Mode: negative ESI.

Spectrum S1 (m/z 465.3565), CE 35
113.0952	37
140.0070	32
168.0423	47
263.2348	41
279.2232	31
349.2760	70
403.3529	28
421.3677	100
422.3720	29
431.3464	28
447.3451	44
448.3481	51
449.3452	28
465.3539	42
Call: Tentative composition C28H49O5-. Much of the strong signal is not assigned to this ion. RT 9.6 min.

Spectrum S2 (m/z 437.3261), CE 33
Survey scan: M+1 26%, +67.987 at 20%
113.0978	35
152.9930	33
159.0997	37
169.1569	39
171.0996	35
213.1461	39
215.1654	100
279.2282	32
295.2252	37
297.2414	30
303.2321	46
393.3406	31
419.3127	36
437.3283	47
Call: Tentative composition C26H45O5-. This scan alone may not settle the call. Much of the strong signal is not assigned to this ion. RT 9.5 min.

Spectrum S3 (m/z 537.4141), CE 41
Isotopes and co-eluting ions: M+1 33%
163.0727	20
201.1068	20
255.2304	67 (C16H31O2-)
297.2429	32
315.2526	100 (C18H35O4-)
316.2599	16
333.2790	27 (C22H37O2-)
475.4141	57 (C31H55O3- loss of CH2O3)
494.4197	19
501.3895	19 (C32H53O4- loss of 2 H2O)
519.3640	19
519.4011	49 (C32H55O5- loss of H2O)
520.4084	19 (C32H56O5-•)
537.4152	46 (C32H57O6- (precursor))
Call: Tentative composition C32H57O6-. This scan alone may not settle the call. Confidence 0.81. RT 9.8 min.

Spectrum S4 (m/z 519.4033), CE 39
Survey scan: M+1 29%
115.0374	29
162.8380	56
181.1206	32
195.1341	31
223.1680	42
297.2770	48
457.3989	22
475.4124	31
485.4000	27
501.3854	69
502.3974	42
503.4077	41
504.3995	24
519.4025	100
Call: Tentative composition C32H55O5-. This ion alone may not settle the call. RT 9.9 min.

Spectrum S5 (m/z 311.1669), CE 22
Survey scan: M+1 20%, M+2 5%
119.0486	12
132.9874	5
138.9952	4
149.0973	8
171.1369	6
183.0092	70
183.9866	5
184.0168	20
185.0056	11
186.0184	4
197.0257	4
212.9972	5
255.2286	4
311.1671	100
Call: The ion is C17H27O3S-. This scan alone may not settle the call. RT 9.4 min.

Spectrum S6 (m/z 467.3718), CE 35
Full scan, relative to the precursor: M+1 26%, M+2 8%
141.1264	27 (C9H17O-)
151.1126	13
215.1635	10 (C12H23O3-)
263.2274	10
269.2028	11
281.2436	11
297.2435	13
405.3732	15
413.3369	9 (C28H45O2- loss of 3 H2O)
423.3784	28 (C27H51O3- loss of CO2)
426.4081	11
449.3606	100 (C28H49O4- loss of H2O)
450.3677	45 (C28H50O4-•)
467.3742	31 (C28H51O5- (precursor))
Call: Tentative composition C28H51O5-. This scan alone may not settle the call. Confidence 0.80. RT 10.0 min.

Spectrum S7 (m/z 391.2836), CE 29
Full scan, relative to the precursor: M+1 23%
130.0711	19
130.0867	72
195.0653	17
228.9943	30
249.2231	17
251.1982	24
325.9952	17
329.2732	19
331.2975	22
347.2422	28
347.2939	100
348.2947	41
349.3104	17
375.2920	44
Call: Tentative composition C24H39O4-. Much of the strong signal is not assigned to this ion. RT 9.4 min.

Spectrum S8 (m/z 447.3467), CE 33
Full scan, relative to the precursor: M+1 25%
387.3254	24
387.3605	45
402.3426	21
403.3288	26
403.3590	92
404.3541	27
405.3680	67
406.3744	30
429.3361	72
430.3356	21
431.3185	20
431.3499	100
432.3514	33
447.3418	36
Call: Tentative composition C28H47O4-. This scan alone may not settle the call. RT 10.1 min.

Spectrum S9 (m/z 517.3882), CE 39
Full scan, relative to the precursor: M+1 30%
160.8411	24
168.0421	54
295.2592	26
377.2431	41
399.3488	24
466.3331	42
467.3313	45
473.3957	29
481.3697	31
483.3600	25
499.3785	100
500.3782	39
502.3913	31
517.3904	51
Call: Precursor loses H2O to 499.3785. RT 9.7 min.

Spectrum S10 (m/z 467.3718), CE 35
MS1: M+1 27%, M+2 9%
141.1275	20 (C9H17O-)
187.1349	9
197.1571	9
263.2380	21
279.2273	14
281.2437	11
307.2288	9
387.3526	8
405.3703	18 (C27H49O2- loss of CH2O3)
406.3724	11
423.3816	25 (C27H51O3- loss of CO2)
449.3622	100 (C28H49O4- loss of H2O)
450.3668	47
467.3732	37 (C28H51O5- (precursor))
Call: Tentative composition C28H51O5-. Confidence 0.81. RT 9.8 min.

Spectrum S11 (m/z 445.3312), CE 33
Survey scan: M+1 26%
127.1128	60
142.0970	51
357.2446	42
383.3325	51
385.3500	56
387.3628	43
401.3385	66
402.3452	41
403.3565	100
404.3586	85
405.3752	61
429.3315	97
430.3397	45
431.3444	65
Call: Tentative composition C28H45O4-. This scan alone may not settle the call. Much of the strong signal is not assigned to this ion. RT 9.9 min.

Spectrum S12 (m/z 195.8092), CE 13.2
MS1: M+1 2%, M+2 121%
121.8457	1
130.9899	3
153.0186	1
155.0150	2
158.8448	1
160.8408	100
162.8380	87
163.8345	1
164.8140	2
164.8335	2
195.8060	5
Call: Reads as inorganic or metal-containing ion. Confidence 0.80. RT 9.6 min.

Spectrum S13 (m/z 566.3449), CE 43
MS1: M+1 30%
152.9928	13
168.0417	8 (C4H11NO4P-)
202.9820	4
224.0680	18 (C7H15NO5P-)
242.0762	8
281.2465	100 (C18H33O2-)
281.2899	4
282.2498	23
283.2610	53 (C18H35O2-)
284.2632	11
293.2446	4 (C19H33O2-)
384.9522	4
388.9987	3
391.3373	3
Call: Tentative composition C27H53NO9P-. Likely class: Glycerophospholipids. This scan alone may not settle the call. Confidence 0.86. RT 9.3 min.

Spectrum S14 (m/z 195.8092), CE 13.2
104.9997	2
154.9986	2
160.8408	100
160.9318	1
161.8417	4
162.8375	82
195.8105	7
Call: Reads as inorganic or metal-containing ion. Confidence 0.80. RT 9.4 min.

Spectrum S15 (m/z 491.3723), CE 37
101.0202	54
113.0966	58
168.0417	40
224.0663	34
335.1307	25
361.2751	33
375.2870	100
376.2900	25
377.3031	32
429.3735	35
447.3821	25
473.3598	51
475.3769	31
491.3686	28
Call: Tentative composition C30H51O5-. RT 9.8 min.

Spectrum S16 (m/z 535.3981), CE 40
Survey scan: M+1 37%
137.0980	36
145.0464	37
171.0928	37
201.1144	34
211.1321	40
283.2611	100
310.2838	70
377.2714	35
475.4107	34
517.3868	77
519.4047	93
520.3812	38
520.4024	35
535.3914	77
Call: Precursor loses H2O to 517.3868. RT 9.6 min.

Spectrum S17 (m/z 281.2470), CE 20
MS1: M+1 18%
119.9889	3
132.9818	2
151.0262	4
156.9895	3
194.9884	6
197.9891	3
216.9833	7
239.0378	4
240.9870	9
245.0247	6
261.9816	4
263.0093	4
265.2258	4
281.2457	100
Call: Tentative composition C18H33O2-. RT 9.5 min.

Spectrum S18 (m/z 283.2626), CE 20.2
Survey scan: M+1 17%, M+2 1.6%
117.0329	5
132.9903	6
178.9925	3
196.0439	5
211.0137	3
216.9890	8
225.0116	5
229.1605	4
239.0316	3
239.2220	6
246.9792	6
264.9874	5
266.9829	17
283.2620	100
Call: Tentative composition C18H35O2-. May be an in-source fragment. RT 9.8 min.

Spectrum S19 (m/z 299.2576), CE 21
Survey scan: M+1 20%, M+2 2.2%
152.0648	7
152.9885	7
226.9778	6
227.0375	8
251.2393	10
253.2503	100 (C17H33O- loss of CH2O2)
254.2521	35
260.9874	13
278.9762	11
279.0225	8
280.9895	6
281.0042	7
281.2281	7
299.2552	51 (C18H35O3- (precursor))
Call: Tentative composition C18H35O3-. Likely class: Fatty Acyls. Confidence 0.87. RT 9.4 min.

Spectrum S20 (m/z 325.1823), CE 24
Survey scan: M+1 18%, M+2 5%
119.0481	2
149.0941	4
170.0015	2
183.0112	66 (C8H7O3S-)
184.0155	8
184.9871	2
186.0013	2
197.0269	4 (C9H9O3S-)
198.0329	3
239.0695	2
242.9829	2
259.9845	2
306.9803	3
325.1825	100 (C18H29O3S- (precursor))
Call: Ion C18H29O3S-, likely [M-H]- of C18H30O3S; structure open. Likely class: Benzene and substituted derivatives. This scan alone may not settle the call. Confidence 0.93. RT 9.4 min.
Candidates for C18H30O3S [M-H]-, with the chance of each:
- 4-dodecan-6-ylbenzenesulfonic acid, CCCCCCC(CCCCC)c1ccc(S(=O)(=O)O)cc1 (0.21)
- 4-dodecan-3-ylbenzenesulfonic acid, CCCCCCCCCC(CC)c1ccc(S(=O)(=O)O)cc1 (0.12)
- 4-dodecan-5-ylbenzenesulfonic acid, CCCCCCCC(CCCC)c1ccc(S(=O)(=O)O)cc1 (0.10)
- Dodecylbenzenesulfonic acid, CCCCCCCCCCCCc1ccc(S(=O)(=O)O)cc1 (0.04)
- 4-dodecan-4-ylbenzenesulfonic acid, CCCCCCCCC(CCC)c1ccc(S(=O)(=O)O)cc1 (0.03)
- something else (0.50)

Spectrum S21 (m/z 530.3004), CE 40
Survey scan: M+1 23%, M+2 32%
152.9960	2
168.0422	4
224.0686	8
225.0697	1
242.0764	1
255.2318	100 (C16H31O2-)
256.2354	20
257.2370	2
307.2610	2
Call: Tentative composition C24H50ClNO7P-. This ion alone may not settle the call. Confidence 0.58. RT 9.5 min.

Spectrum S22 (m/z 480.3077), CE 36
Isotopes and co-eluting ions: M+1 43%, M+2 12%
129.0528	5
141.1231	7
152.9943	5 (C3H6O5P-)
224.0668	9 (C7H15NO5P-)
255.2313	100 (C16H31O2-)
256.2311	15
283.2610	17 (C18H35O2-)
284.2631	5
293.0023	4
401.3402	8
403.3549	6
427.3186	5
429.3355	6
445.3302	17
Call: Tentative composition C23H47NO7P-. Likely class: Glycerophospholipids. Confidence 0.57. RT 9.9 min.
Candidates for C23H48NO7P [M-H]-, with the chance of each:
- CCCCCCCCCCCCCCCC(=O)OCC(O)COP(=O)(O)OCCN(C)C (0.38)
- something else (0.62)

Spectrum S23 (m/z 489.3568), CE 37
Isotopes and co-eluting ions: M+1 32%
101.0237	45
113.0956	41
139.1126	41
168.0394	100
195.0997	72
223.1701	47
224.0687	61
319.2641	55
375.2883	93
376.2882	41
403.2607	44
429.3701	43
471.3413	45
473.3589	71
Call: Tentative composition C30H49O5-. RT 9.7 min.

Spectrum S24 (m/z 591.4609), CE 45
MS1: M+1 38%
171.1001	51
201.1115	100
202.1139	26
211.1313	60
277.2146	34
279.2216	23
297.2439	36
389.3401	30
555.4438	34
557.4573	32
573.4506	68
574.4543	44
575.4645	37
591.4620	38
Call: Tentative composition C36H63O6-. This scan alone may not settle the call. RT 10.1 min.

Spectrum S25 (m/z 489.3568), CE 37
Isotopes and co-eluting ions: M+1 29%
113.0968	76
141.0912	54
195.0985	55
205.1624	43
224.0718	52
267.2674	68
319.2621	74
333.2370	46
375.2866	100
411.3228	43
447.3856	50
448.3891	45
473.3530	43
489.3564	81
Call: The ion is C30H49O5-. This scan alone may not settle the call. Much of the strong signal is not assigned to this ion. RT 9.8 min.

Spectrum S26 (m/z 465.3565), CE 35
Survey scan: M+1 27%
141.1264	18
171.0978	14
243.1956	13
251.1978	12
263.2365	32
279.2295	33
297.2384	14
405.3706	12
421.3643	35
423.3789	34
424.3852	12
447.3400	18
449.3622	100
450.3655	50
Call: Tentative composition C28H49O5-. This scan alone may not settle the call. RT 9.8 min.

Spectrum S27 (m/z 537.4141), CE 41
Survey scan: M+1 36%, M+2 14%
118.9918	10
224.0639	27
255.2321	100 (C16H31O2-)
256.2380	13
283.2620	28 (C18H35O2-)
333.2784	14 (C22H37O2-)
457.3989	13 (C31H53O2- loss of CH4O4)
475.4100	18 (C31H55O3- loss of CH2O3)
493.4205	10 (C31H57O4- loss of CO2)
494.4257	10
501.3930	19 (C32H53O4- loss of 2 H2O)
519.4019	35 (C32H55O5- loss of H2O)
520.4037	18
537.4113	29 (C32H57O6- (precursor))
Call: Tentative composition C32H57O6-. Confidence 0.57. RT 9.7 min.

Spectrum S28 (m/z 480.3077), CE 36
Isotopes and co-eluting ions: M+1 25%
140.0146	1
152.9698	2
152.9949	4 (C3H6O5P-)
168.0405	6
196.0375	1
224.0700	9
225.0703	2
242.0778	2
243.0827	1
255.2316	100 (C16H31O2-)
256.2356	21
257.2349	4
283.2631	9 (C18H35O2-)
284.2650	3
Call: Ion C23H47NO7P-, likely [M-H]- of C23H48NO7P; structure open. Likely class: Glycerophospholipids. Confidence 0.98. RT 9.3 min.
Candidates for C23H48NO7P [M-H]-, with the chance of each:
- CCCCCCCCCCCCCCCC(=O)OCC(O)COP(=O)(O)OCCN(C)C (0.30)
- something else (0.70)

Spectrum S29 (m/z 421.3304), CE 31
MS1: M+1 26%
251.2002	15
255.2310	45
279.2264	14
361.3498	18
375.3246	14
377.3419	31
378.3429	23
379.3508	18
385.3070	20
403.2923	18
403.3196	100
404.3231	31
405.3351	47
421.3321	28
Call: Tentative composition C26H45O4-. RT 9.8 min.

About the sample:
Organism: Homo sapiens
Mass spectrometer: Agilent 6550 QTOF
Sample: material: follicular fluid; method: RPLC negative mode; fertility status: Control; sample source: Follicular fluid
Study: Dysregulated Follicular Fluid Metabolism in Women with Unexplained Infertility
